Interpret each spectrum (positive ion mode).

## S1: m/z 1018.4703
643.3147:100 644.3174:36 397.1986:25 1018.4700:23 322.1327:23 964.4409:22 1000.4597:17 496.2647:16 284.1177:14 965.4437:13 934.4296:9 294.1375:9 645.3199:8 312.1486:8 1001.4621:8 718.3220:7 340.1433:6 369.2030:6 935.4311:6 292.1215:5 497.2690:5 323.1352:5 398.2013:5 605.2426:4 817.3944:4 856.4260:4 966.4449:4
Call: Precursor loses H2O to 1000.4597, 3 H2O to 964.4409. Retention time: 3.5 min.

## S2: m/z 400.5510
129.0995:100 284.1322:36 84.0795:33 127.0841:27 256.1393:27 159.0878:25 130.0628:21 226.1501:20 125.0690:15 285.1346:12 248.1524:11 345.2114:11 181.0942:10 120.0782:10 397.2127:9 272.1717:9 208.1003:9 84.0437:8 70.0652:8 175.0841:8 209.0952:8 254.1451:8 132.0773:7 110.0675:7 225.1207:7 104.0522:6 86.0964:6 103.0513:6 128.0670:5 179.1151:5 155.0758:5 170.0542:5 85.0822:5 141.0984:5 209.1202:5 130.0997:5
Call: Fragments with one fitting formula: 86.0964 C5H12N+, 70.0652 C4H8N+. Retention time: 3.5 min.

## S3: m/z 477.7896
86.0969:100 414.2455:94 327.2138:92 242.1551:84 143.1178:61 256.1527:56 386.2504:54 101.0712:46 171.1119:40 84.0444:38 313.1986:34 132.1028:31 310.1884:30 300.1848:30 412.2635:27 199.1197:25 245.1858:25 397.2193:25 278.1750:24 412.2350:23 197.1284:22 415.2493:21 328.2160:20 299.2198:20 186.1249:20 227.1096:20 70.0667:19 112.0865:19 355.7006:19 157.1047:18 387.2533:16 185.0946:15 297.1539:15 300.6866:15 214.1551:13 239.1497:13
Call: Fragments with one fitting formula: 132.1028 C6H14NO2+, 112.0865 C5H10N3+, 101.0712 C4H9N2O+, 86.0969 C5H12N+, 84.0444 C4H6NO+. Retention time: 3.7 min.

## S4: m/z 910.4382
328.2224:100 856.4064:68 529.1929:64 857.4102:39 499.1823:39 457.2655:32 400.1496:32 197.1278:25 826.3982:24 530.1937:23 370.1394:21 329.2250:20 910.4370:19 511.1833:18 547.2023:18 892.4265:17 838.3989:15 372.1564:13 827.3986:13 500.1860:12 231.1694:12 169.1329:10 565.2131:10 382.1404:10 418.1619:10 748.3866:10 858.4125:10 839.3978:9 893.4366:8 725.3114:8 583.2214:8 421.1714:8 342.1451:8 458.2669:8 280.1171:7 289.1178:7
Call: Precursor loses H2O to 892.4265, 3 H2O to 856.4064, C6H10O5 to 748.3866. Retention time: 3.7 min.

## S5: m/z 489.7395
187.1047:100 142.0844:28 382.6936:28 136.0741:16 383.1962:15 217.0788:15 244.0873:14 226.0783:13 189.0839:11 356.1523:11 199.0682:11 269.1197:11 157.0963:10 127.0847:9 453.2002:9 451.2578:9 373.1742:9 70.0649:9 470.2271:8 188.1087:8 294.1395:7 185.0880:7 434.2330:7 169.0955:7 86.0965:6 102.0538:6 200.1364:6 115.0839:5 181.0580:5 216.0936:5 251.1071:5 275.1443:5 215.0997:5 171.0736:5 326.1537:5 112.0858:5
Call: Fragments with one fitting formula: 86.0965 C5H12N+, 70.0649 C4H8N+. Retention time: 3.6 min.

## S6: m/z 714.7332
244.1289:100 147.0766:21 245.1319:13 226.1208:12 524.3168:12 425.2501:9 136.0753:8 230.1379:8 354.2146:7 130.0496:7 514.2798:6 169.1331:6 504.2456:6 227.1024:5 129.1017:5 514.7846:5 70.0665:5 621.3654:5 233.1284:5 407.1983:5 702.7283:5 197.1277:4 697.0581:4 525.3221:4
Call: Fragments with one fitting formula: 147.0766 C5H11N2O3+, 130.0496 C5H8NO3+. Retention time: 3.7 min.

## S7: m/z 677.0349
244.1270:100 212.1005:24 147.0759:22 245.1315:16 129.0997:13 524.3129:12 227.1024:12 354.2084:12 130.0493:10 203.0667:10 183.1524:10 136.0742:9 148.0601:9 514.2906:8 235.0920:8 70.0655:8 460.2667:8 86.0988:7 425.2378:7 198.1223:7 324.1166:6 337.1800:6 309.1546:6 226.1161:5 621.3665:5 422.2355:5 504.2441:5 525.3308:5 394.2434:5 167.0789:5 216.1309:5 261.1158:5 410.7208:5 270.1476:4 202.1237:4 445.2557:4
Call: Fragments with one fitting formula: 147.0759 C5H11N2O3+, 70.0655 C4H8N+. Retention time: 3.7 min.

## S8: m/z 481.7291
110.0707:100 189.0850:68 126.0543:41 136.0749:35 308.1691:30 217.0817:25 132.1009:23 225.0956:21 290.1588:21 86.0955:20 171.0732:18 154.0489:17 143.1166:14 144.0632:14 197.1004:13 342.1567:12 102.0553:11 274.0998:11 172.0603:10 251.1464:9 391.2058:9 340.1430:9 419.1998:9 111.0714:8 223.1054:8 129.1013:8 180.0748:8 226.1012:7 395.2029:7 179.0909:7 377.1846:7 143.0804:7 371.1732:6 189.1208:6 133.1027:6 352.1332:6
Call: Fragments with one fitting formula: 110.0707 C5H8N3+, 102.0553 C4H8NO2+. Retention time: 3.6 min.

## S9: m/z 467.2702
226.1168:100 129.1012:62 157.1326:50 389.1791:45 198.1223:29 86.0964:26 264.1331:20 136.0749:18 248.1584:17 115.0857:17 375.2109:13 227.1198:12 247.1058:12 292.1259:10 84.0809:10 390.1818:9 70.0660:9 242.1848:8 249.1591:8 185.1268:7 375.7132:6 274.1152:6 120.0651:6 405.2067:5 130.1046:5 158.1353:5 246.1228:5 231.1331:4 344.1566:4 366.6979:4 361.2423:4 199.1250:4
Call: Fragments with one fitting formula: 120.0651 C4H10NO3+, 86.0964 C5H12N+, 84.0809 C5H10N+. Retention time: 3.6 min.

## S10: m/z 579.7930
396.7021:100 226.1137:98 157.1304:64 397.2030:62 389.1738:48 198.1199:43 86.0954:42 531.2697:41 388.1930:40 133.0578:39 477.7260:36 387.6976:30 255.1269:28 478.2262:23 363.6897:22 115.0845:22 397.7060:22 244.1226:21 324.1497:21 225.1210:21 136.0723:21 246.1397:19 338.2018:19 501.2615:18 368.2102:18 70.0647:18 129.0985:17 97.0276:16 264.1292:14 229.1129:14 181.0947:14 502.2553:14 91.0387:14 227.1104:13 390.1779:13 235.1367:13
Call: Fragments with one fitting formula: 91.0387 C3H7O3+, 70.0647 C4H8N+. Retention time: 3.5 min.

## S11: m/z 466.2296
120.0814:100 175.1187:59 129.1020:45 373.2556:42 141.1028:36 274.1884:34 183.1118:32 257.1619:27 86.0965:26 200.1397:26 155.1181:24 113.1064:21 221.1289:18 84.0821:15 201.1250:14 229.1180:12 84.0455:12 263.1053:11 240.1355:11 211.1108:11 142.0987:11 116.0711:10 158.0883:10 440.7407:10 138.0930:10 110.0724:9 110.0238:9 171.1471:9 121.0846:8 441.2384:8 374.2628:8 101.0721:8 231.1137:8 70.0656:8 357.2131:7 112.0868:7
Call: Fragments with one fitting formula: 155.1181 C8H15N2O+, 141.1028 C7H13N2O+, 120.0814 C8H10N+, 116.0711 C5H10NO2+, 112.0868 C5H10N3+, 110.0238 C5H4NO2+, 86.0965 C5H12N+, 70.0656 C4H8N+. Retention time: 3.8 min.

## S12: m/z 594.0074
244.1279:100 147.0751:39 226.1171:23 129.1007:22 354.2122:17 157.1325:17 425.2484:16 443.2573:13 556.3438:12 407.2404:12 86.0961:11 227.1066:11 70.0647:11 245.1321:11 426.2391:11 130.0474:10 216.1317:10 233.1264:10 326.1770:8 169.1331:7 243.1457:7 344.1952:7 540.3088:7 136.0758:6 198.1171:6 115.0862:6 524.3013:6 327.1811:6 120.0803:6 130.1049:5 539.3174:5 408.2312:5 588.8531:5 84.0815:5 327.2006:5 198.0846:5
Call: Fragments with one fitting formula: 136.0758 C8H10NO+, 120.0803 C8H10N+, 115.0862 C5H11N2O+, 86.0961 C5H12N+, 84.0815 C5H10N+, 70.0647 C4H8N+. Retention time: 3.7 min.

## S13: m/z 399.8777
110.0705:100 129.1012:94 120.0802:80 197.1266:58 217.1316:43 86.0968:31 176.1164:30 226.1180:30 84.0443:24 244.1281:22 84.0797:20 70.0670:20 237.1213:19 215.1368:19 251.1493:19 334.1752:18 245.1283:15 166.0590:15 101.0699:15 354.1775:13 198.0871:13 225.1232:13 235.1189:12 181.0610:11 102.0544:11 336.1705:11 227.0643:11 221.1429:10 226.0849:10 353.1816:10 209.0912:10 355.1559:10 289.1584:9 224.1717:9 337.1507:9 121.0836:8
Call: Fragments with one fitting formula: 120.0802 C8H10N+, 102.0544 C4H8NO2+, 86.0968 C5H12N+, 84.0443 C4H6NO+. Retention time: 3.6 min.

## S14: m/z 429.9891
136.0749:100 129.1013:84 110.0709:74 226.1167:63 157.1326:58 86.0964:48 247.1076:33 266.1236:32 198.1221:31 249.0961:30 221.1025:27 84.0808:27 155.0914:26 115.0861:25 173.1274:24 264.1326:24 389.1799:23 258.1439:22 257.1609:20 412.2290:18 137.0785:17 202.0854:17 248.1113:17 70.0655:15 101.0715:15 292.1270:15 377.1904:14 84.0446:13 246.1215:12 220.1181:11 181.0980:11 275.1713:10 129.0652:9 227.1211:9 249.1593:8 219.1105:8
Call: Fragments with one fitting formula: 115.0861 C5H11N2O+, 110.0709 C5H8N3+, 101.0715 C4H9N2O+, 86.0964 C5H12N+, 84.0808 C5H10N+, 84.0446 C4H6NO+, 70.0655 C4H8N+. Retention time: 3.7 min.

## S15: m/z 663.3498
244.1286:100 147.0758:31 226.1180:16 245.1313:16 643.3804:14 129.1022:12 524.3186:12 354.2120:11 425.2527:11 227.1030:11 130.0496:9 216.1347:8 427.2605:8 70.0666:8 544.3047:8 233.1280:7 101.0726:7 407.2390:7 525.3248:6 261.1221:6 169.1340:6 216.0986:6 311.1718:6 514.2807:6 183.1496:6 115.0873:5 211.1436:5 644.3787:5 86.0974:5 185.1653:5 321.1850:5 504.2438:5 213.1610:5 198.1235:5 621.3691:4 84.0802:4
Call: Fragments with one fitting formula: 169.1340 C9H17N2O+, 130.0496 C5H8NO3+, 115.0873 C5H11N2O+. Retention time: 3.7 min.

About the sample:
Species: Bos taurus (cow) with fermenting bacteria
MS platform: maXis
Study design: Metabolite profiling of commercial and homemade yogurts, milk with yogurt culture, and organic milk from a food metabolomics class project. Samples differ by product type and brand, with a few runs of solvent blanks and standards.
Sample: material: milk with yogurt culture; method: C18 reverse phase, positive ESI, maXis Impact; extract: ethanol-water (19:1); brand: homemade (Horizon milk+Kroger yogurt)
Project: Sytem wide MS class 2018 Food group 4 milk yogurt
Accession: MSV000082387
